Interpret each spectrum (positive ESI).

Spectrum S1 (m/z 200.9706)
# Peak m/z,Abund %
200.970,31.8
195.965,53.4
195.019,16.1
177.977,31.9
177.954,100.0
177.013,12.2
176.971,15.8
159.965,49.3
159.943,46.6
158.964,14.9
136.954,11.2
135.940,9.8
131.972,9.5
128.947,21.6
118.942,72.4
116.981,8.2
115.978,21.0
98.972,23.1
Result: Likely inorganic or metal-containing ion. Confidence 0.80. Elutes at 809 s.

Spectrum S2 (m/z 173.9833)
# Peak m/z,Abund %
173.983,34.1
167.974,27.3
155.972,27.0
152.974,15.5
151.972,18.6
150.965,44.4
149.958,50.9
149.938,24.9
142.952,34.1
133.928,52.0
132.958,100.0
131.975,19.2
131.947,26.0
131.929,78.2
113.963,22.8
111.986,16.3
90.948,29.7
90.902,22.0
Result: Likely inorganic or metal-containing ion. Confidence 0.80. Elutes at 810 s.

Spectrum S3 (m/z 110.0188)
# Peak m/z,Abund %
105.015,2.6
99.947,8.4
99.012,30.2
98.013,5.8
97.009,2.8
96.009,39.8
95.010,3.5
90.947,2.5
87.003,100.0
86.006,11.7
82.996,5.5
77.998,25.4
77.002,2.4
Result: Probably not a sample metabolite as such: magnesium adduct ion, MgC2H7O2Na+. Confidence 0.81. Elutes at 811 s.

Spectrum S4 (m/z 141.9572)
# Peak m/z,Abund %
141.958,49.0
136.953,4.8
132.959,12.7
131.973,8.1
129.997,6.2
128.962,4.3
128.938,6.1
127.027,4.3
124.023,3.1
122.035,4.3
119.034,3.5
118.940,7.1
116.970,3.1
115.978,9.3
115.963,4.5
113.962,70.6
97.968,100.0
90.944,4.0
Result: Likely inorganic or metal-containing ion. Confidence 0.80. Elutes at 814 s.

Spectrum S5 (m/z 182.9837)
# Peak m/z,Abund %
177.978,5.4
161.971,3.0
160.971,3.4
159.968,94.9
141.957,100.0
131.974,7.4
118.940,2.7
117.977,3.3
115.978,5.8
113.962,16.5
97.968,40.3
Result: Likely inorganic or metal-containing ion. Confidence 0.80. Elutes at 815 s.

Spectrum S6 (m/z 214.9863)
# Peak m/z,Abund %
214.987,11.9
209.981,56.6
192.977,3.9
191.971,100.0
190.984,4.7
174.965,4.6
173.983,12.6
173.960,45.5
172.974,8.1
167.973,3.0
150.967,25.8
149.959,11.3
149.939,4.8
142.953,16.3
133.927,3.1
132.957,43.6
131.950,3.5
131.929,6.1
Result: Likely inorganic or metal-containing ion. Confidence 0.80. Elutes at 817 s.

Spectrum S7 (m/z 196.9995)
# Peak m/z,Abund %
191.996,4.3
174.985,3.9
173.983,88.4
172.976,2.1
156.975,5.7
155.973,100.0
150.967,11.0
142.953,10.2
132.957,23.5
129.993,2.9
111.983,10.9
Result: Likely inorganic or metal-containing ion. Confidence 0.80. Elutes at 820 s.

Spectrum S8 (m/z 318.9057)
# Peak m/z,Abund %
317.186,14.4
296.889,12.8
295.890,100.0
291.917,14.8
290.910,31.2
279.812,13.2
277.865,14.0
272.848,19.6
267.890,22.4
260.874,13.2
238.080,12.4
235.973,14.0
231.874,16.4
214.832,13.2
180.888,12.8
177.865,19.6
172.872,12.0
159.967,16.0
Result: Likely inorganic or metal-containing ion. Confidence 0.65. Elutes at 821 s.

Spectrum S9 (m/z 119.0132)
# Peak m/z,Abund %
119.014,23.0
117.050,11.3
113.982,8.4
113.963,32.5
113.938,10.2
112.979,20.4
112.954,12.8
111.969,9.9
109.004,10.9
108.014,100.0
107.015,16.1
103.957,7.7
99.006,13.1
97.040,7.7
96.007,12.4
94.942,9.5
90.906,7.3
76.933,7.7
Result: Mass differences fit HF to 99.006. By mass alone: 99.006 C4H3O3+. Formula: undetermined. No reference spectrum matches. Elutes at 822 s.

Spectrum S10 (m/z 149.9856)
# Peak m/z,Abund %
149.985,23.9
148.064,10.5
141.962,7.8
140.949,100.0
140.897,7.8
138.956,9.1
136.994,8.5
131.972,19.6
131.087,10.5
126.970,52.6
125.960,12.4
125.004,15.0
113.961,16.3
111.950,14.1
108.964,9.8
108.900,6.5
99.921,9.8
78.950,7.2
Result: Likely inorganic or metal-containing ion. Confidence 0.65. Elutes at 823 s.

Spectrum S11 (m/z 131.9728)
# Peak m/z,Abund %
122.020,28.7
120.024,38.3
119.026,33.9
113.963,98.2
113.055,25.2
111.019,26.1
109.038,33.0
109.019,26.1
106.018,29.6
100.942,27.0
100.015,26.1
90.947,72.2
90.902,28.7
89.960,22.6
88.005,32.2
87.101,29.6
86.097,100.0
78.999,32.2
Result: Likely inorganic or metal-containing ion. A better scan would help confirm this. Confidence 0.67. Elutes at 824 s.

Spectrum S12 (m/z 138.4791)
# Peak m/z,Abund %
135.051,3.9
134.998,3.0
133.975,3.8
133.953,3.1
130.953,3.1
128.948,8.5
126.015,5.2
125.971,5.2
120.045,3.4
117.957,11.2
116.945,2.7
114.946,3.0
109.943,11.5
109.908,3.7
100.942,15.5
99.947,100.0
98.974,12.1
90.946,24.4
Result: Likely inorganic or metal-containing ion. Confidence 0.80. Elutes at 826 s.

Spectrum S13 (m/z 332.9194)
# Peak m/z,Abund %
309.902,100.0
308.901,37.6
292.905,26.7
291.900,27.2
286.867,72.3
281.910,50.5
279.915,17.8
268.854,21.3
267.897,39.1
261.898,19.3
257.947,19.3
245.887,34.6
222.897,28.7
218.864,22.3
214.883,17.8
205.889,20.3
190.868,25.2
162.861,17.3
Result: Likely inorganic or metal-containing ion. Confidence 0.65. Elutes at 828 s.

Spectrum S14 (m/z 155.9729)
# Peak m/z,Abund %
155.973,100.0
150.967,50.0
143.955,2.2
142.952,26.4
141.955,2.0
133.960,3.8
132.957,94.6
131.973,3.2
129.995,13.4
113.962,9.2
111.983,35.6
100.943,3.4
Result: Likely inorganic or metal-containing ion. Confidence 0.80. Elutes at 830 s.

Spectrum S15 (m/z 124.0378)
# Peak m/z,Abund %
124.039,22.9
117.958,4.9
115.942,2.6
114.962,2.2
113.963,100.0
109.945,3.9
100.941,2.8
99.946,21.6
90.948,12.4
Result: Likely inorganic or metal-containing ion. Confidence 0.80. Elutes at 830 s.

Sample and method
Species: Mus musculus
Instrument: Bruker impact HD (Q-TOF)
Preparation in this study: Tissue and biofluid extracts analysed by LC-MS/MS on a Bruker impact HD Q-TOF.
Time: embryonic day 17.5
Dataset: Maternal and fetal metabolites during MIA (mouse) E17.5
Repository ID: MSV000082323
